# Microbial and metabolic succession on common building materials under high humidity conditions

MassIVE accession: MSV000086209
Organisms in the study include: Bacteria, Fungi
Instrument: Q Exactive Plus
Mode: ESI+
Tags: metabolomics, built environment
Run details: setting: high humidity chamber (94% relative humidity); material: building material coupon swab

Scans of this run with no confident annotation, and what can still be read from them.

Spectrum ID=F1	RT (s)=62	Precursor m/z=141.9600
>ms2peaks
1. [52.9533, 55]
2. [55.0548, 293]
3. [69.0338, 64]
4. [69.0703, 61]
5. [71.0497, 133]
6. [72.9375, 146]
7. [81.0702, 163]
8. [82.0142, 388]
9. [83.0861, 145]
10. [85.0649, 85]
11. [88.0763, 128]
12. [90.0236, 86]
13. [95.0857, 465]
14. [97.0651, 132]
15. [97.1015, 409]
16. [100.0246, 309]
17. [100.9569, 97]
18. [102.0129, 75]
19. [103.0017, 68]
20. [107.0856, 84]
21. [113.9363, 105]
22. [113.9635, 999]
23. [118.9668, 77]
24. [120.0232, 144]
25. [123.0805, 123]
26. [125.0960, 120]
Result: No formula scored well. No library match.

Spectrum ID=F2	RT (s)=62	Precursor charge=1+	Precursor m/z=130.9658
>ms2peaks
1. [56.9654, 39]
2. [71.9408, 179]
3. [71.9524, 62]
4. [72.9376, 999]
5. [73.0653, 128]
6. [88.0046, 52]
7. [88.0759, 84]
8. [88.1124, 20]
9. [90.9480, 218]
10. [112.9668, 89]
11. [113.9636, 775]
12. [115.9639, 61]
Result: Likely iron adduct ion: FeC2H5NO2+.

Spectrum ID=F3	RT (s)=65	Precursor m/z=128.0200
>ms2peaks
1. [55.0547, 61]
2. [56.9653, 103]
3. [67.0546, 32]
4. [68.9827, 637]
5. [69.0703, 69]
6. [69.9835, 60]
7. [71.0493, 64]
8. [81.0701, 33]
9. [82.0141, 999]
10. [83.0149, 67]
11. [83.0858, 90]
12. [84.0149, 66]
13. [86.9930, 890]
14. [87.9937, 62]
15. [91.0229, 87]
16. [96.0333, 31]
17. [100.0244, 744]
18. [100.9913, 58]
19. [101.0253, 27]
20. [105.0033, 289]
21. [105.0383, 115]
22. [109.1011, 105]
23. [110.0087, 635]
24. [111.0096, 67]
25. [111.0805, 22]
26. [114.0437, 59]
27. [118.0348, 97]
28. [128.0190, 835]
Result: Likely magnesium adduct ion: MgC3H6NO3+.

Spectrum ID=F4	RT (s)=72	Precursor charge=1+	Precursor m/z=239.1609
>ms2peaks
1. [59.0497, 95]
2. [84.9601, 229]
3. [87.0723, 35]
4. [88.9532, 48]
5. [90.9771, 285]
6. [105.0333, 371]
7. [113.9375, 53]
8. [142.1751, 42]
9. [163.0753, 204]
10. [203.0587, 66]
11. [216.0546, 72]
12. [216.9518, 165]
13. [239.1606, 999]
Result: Best ion formula, uncertain: C12H24NaO3+. Another ion of the same compound would help confirm this.

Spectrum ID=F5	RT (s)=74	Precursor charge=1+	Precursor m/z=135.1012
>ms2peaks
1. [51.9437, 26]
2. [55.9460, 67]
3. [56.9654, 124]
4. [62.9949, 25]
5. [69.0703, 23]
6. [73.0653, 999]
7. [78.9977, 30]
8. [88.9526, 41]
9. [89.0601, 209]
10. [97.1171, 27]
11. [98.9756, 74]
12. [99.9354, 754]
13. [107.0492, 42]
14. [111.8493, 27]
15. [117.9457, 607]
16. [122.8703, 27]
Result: Likely 2-(2-Ethoxyethoxy)ethanol, CCOCCOCCO (C6H14O3, [M+H]+).

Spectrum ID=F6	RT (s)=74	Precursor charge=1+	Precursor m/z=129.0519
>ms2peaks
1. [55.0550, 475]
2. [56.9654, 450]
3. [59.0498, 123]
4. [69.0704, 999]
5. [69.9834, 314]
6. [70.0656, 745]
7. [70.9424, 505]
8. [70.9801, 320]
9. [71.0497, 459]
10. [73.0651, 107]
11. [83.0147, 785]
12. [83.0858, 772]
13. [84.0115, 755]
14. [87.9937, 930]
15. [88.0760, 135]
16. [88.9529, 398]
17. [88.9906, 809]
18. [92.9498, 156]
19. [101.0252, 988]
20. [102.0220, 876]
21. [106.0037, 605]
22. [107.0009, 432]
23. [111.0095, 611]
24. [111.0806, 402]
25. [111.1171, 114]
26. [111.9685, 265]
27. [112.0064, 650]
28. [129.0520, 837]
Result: Fragments with one fitting formula: 73.0651 C4H9O+, 59.0498 C3H7O+. No formula scored well. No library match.

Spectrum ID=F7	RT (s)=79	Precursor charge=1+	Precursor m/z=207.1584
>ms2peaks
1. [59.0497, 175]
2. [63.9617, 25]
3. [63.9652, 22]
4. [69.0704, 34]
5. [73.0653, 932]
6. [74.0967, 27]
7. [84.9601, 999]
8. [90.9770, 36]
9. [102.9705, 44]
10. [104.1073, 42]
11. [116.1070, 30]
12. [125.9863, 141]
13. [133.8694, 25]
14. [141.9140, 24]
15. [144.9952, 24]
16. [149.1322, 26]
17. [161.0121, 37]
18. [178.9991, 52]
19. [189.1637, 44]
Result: C10H23O4+; most likely C10H22O4 as [M+H]+. No structure assigned.

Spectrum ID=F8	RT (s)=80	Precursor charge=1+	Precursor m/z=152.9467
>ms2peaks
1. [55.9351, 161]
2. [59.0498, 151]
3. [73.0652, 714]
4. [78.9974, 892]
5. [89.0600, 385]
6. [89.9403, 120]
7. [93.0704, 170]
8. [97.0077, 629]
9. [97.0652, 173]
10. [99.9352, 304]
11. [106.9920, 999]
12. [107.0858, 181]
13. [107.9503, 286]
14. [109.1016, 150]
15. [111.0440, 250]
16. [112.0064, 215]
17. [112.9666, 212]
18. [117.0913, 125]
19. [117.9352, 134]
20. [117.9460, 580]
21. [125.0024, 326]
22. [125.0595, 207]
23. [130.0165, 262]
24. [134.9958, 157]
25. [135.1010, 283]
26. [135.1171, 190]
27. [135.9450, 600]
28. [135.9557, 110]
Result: No formula scored well. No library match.

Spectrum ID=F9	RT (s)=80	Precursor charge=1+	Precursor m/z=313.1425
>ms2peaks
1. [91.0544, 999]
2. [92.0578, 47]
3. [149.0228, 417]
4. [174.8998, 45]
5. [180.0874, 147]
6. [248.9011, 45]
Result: Likely Benzyl butyl phthalate, CCCCOC(=O)c1ccccc1C(=O)OCc1ccccc1 or a close isomer (C19H20O4, [M+H]+). A better scan would help confirm this.
Possible structures for C19H20O4 [M+H]+ (probability): Benzyl butyl phthalate, CCCCOC(=O)c1ccccc1C(=O)OCc1ccccc1 (0.88) | other (0.12)
Peak formulas, by exact mass: 91.0544 = C7H7+ | 149.0228 = C8H5O3+

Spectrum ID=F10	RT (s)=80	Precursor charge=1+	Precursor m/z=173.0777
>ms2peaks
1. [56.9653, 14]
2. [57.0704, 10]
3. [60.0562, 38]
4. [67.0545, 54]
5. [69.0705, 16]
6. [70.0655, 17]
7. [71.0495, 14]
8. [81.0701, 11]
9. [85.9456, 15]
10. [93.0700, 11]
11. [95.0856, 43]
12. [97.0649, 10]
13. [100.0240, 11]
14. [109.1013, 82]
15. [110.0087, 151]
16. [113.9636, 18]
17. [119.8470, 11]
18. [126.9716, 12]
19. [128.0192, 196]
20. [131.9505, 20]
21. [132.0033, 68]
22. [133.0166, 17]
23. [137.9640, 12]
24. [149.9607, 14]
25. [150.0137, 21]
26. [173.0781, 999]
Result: C6H14NaO4+; most likely C6H14O4 as [M+Na]+. No structure assigned.

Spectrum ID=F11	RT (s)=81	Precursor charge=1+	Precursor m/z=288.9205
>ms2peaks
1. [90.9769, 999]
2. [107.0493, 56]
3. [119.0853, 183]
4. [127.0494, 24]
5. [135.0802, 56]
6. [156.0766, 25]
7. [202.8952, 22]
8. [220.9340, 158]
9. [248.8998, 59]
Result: Likely inorganic or metal-containing ion.

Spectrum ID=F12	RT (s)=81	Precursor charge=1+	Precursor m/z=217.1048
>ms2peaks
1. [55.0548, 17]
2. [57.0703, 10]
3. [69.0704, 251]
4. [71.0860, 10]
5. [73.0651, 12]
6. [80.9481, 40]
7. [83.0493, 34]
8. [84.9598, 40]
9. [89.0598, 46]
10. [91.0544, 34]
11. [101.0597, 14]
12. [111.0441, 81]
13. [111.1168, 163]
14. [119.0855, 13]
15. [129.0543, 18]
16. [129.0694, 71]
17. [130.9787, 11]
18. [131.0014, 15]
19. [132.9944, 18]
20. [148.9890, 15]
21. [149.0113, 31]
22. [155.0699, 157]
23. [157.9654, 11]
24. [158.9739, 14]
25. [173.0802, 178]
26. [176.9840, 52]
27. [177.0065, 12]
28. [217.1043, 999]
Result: Fragments with one fitting formula: 129.0694 C10H9+, 119.0855 C9H11+, 91.0544 C7H7+, 89.0598 C4H9O2+, 55.0548 C4H7+. Possible markers: 89.0598 (polyethylene glycol unit). No formula scored well. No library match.

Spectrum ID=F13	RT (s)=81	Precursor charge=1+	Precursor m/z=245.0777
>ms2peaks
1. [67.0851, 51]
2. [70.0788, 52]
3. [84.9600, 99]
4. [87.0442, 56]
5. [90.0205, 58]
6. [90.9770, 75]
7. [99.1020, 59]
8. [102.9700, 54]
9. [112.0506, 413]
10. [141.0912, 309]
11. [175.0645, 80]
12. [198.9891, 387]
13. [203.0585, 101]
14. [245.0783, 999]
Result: Composition C12H14NaO4+; not identified further. Another ion of the same compound would help confirm this.

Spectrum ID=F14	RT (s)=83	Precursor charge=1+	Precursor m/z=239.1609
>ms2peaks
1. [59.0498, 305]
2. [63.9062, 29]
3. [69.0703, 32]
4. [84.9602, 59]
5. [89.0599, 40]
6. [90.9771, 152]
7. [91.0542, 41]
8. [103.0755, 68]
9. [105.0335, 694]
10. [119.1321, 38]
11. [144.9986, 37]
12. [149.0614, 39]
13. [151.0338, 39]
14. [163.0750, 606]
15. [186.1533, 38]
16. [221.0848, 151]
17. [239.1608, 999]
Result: Best ion formula, uncertain: C12H24NaO3+. This spectrum alone may not be enough to confirm it.

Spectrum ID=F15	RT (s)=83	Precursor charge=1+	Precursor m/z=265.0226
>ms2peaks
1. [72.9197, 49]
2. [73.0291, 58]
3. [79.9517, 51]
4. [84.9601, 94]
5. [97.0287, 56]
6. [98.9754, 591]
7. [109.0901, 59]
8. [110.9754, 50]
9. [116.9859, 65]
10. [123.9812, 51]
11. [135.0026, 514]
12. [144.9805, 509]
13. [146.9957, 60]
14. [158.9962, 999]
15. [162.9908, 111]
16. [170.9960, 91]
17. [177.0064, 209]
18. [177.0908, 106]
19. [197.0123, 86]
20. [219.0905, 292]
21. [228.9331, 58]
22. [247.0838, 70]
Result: Likely calcium adduct ion: CaC7H13O8+.

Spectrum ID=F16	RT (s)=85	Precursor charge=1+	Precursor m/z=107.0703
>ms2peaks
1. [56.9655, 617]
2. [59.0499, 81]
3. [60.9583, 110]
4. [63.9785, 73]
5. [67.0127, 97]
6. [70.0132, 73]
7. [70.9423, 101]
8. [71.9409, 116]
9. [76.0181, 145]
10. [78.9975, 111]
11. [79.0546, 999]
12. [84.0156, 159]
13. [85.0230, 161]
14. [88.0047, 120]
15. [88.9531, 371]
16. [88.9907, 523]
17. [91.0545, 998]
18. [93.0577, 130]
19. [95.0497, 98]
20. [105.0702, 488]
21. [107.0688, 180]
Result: Composition C4H11O3+; not identified further. A better scan would help confirm this. Some main peaks are unassigned, so the spectrum may be mixed.

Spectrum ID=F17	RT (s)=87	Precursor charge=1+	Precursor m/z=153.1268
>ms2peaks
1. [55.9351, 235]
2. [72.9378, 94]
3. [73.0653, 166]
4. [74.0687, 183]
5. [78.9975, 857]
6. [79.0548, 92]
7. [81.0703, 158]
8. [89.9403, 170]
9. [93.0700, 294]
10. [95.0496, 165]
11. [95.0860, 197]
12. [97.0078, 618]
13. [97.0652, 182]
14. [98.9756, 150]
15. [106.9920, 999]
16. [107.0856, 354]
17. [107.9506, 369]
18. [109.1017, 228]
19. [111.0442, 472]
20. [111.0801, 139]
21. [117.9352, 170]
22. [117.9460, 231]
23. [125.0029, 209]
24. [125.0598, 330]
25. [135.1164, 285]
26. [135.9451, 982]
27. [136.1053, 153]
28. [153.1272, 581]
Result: C10H17O+; most likely C10H16O as [M+H]+. No structure assigned. Some main peaks are unassigned, so the spectrum may be mixed.

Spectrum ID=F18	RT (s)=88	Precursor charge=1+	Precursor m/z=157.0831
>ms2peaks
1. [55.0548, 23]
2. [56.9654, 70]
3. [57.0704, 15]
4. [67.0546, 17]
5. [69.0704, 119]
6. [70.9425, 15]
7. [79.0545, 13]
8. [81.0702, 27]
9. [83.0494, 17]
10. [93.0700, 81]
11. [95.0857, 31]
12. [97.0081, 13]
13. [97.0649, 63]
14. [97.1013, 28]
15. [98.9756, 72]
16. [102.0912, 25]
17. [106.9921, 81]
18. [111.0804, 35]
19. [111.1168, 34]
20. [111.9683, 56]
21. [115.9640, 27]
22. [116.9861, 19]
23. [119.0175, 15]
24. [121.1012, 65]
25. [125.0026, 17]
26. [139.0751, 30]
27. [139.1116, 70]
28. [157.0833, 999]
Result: Best ion formula, uncertain: C6H14NaO3+.

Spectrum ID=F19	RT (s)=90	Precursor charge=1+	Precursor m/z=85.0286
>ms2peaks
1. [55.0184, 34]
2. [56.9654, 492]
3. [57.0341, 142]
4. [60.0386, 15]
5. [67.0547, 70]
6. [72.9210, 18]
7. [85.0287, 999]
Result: C4H5O2+; most likely C4H4O2 as [M+H]+. No structure assigned.
